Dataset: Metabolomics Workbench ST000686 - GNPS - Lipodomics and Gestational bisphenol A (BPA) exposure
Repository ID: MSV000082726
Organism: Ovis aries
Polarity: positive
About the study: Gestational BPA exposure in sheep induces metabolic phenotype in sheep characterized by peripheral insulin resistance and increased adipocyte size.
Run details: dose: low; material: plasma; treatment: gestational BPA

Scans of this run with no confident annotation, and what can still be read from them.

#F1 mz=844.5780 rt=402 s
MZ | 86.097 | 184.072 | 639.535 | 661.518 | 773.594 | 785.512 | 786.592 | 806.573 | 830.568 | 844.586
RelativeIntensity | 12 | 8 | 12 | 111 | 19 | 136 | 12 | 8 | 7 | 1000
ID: Tentative composition C47H84NNaO8P+.
Annotated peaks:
  86.097 C5H12N+
  785.512 C44H75NaO8P+ (C3H9N lost)
  806.573 C46H81NO8P+ (CH3Na lost)
  830.568 C46H82NNaO8P+ (CH2 lost)
  844.586 precursor

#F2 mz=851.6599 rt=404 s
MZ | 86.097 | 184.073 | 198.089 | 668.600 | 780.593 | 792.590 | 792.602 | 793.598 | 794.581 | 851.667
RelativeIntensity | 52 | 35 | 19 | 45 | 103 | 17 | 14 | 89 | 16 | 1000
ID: Tentative composition C47H93N2NaO7P+. (p = 0.64).
Annotated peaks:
  86.097 C5H12N+
  668.600 C44H78NO3+
  792.590 C44H84NNaO7P+ (C3H9N lost)
  851.667 precursor

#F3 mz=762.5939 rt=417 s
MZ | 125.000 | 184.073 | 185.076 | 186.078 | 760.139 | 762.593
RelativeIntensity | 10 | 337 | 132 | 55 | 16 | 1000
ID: Tentatively the lipid PC 34:1 (C42H82NO8P, [M+H]+). The selected precursor is its M+2 isotope peak. (p = 0.64)

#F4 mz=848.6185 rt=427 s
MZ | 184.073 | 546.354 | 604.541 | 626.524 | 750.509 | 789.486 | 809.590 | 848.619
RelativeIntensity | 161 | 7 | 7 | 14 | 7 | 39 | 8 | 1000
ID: Tentative composition C49H87NO8P+. (p = 0.80).
Annotated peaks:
  184.073 C5H15NO4P+
  546.354 C28H53NO7P+
  626.524 C37H73NO4P+
  750.509 C42H73NO8P+ (C7H14 lost)
  848.619 precursor

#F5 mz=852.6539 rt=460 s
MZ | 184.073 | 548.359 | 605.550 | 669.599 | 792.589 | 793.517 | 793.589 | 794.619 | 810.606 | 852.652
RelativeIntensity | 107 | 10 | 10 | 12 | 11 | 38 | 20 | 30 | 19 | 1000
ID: Tentative composition C49H91NO8P+. (p = 0.64).
Annotated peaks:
  184.073 C5H15NO4P+
  605.550 C39H73O4+
  792.589 C46H83NO7P+ (C3H8O lost)
  794.619 C47H87O7P+•
  810.606 C47H87O8P+•
  852.652 precursor

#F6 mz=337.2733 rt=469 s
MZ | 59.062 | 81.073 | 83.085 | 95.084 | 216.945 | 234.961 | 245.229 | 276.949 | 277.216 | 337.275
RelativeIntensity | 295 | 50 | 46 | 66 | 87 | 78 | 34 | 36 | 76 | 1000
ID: Fragments with one fitting formula: 83.085 C6H11+.

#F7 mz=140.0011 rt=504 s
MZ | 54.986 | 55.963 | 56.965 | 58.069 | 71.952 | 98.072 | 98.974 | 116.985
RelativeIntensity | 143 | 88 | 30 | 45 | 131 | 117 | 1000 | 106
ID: Likely inorganic or metal-containing ion. (p = 0.80)

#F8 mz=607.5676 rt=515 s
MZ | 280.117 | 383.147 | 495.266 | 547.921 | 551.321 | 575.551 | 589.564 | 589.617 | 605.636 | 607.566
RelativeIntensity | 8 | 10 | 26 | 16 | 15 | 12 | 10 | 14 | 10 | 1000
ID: No confident match or formula.
